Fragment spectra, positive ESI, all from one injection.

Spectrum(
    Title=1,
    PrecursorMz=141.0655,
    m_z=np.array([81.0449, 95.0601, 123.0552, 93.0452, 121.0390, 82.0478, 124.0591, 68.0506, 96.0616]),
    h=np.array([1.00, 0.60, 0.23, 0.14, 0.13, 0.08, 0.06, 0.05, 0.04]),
    assignment=["C4H5N2+", "C5H7N2+", "C6H7N2O+", "C5H5N2+", "", "", "", "", ""]
)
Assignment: Tentatively imidazole propionate, O=C(O)CCc1c[nH]cn1 (C6H8N2O2, [M+H]+). RT = 0.3 min.
Candidates for C6H8N2O2 [M+H]+, with the chance of each: 0.70 imidazole propionate, O=C(O)CCc1c[nH]cn1; 0.30 something else

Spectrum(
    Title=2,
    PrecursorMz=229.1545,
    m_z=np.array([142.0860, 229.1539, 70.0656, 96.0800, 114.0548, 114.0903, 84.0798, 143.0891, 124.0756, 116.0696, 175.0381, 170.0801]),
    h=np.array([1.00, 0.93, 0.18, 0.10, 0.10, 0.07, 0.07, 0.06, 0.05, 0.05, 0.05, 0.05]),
    assignment=["C7H12NO2+", "C11H21N2O3+ precursor", "C4H8N+", "C6H10N+", "C5H8NO2+", "C6H12NO+", "C5H10N+", "", "C7H10NO+", "C5H10NO2+", "", "C8H12NO3+"]
)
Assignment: Tentatively Tmap, CC(C(=O)N1CCCC1C(=O)[O-])[N+](C)(C)C (C11H21N2O3, [M]+). RT = 0.3 min.
Candidates, with the chance of each: 0.66 Tmap, CC(C(=O)N1CCCC1C(=O)[O-])[N+](C)(C)C as [M]+; 0.03 C[N+](C)(C)CCC(=O)N1CCCC1C(=O)O as [M]+ (in silico); 0.31 something else

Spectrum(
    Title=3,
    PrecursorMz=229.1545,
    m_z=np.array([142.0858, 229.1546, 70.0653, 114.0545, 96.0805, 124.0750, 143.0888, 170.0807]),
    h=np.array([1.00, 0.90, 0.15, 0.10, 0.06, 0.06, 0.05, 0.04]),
    assignment=["C7H12NO2+", "C11H21N2O3+ precursor", "C4H8N+", "C5H8NO2+", "C6H10N+", "C7H10NO+", "", "C8H12NO3+"]
)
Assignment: Tentatively Tmap, CC(C(=O)N1CCCC1C(=O)[O-])[N+](C)(C)C (C11H21N2O3, [M]+). RT = 0.4 min.
Candidates, with the chance of each: 0.68 Tmap, CC(C(=O)N1CCCC1C(=O)[O-])[N+](C)(C)C as [M]+; 0.03 C[N+](C)(C)CCC(=O)N1CCCC1C(=O)O as [M]+ (in silico); 0.29 something else

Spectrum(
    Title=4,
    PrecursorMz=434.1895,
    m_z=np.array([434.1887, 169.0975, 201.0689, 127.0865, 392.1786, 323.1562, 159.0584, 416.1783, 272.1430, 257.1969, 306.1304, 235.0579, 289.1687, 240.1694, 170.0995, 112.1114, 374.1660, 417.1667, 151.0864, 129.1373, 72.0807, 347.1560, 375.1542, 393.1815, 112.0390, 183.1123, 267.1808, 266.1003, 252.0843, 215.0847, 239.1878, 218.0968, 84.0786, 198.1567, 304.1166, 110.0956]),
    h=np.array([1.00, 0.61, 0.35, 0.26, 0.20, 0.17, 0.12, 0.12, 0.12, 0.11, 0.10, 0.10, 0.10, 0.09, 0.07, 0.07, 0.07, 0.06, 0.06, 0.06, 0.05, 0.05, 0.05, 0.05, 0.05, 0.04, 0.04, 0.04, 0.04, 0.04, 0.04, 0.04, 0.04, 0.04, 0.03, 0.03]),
    assignment=["C17H32N5O4S2+ precursor", "C8H13N2O2+", "", "C6H11N2O+", "C15H30N5O3S2+", "C12H27N4O2S2+", "C6H11N2OS+", "C17H30N5O3S2+", "C12H22N3O2S+", "C12H25N4O2+", "C12H24N3O2S2+", "", "C12H25N4O2S+", "C12H22N3O2+", "", "C7H14N+", "C15H28N5O2S2+", "", "C8H11N2O+", "", "C4H10N+", "C14H27N4O2S2+", "", "", "C5H6NO2+", "C9H15N2O2+", "C13H23N4O2+", "", "", "", "", "", "", "", "", "C7H12N+"]
)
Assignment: Ion C17H32N5O4S2+, likely [M+H]+ of C17H31N5O4S2; structure open. Likely class: Carboxylic acids and derivatives. RT = 0.4 min

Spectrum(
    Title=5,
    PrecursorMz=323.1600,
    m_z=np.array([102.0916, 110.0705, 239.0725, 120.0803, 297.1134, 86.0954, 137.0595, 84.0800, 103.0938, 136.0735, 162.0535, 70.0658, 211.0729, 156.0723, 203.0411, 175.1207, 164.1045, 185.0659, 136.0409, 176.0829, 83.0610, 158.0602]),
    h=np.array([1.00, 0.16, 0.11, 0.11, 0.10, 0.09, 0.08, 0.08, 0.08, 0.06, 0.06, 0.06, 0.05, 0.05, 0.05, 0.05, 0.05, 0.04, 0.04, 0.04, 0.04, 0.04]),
    assignment=["C5H12NO+", "", "", "C8H10N+", "", "C5H12N+", "C8H9O2+", "C5H10N+", "", "", "", "C4H8N+", "", "", "", "", "", "", "", "", "C4H7N2+", "C10H8NO+"]
)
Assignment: Tentative composition C16H23N2O5+. RT = 0.6 min

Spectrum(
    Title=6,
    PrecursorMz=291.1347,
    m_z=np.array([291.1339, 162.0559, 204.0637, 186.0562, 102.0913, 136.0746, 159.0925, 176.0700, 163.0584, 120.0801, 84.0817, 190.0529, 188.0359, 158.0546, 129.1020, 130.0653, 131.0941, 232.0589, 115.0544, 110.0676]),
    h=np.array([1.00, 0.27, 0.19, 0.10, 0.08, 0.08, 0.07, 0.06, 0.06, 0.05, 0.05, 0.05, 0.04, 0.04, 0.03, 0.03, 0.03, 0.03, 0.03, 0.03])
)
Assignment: Tentative composition C15H19N2O4+. RT = 0.7 min

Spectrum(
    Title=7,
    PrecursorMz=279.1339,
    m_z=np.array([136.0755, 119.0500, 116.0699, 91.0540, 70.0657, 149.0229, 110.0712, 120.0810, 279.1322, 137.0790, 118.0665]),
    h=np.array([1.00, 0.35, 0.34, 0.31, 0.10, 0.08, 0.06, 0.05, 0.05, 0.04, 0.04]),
    assignment=["C8H10NO+", "", "C5H10NO2+", "C7H7+", "C4H8N+", "C8H5O3+", "", "C8H10N+", "C14H19N2O4+ precursor", "", ""]
)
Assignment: Likely tyrosyl-proline, NC(Cc1ccc(O)cc1)C(=O)N1CCCC1C(=O)O or a close isomer (C14H18N2O4, [M+H]+). Likely class: Carboxylic acids and derivatives. RT = 0.7 min.
Candidates for C14H18N2O4 [M+H]+, with the chance of each: 0.76 tyrosyl-proline, NC(Cc1ccc(O)cc1)C(=O)N1CCCC1C(=O)O; 0.24 something else

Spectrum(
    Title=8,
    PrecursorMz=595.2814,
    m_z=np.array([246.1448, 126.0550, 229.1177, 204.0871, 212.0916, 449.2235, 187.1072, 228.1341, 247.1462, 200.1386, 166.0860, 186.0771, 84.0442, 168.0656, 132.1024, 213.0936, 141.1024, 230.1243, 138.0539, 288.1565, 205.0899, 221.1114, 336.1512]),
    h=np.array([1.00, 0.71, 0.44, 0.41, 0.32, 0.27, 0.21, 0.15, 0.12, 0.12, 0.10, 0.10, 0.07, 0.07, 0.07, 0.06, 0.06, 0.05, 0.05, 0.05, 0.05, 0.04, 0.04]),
    assignment=["C10H20N3O4+", "C6H8NO2+", "C10H17N2O4+", "C8H14NO5+", "C10H14NO4+", "C18H33N4O9+", "C8H15N2O3+", "C10H18N3O3+", "", "C9H18N3O2+", "C9H12NO2+", "", "C4H6NO+", "C8H10NO3+", "C6H14NO2+", "", "C7H13N2O+", "", "C7H8NO2+", "", "", "", ""]
)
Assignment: Ion C24H43N4O13+, likely [M+H]+ of C24H42N4O13; structure open. RT = 0.8 min

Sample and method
Sample origin: Mus musculus
Acquired on: maXis
Treatment: Salmonella infection
Health: unhealthy (Salmonella infected)
Material: feces
Method: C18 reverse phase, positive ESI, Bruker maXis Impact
Time: day 15
Sex: female
Extract: 50% methanol
Dataset: SEED - Mouse Fecal Samples
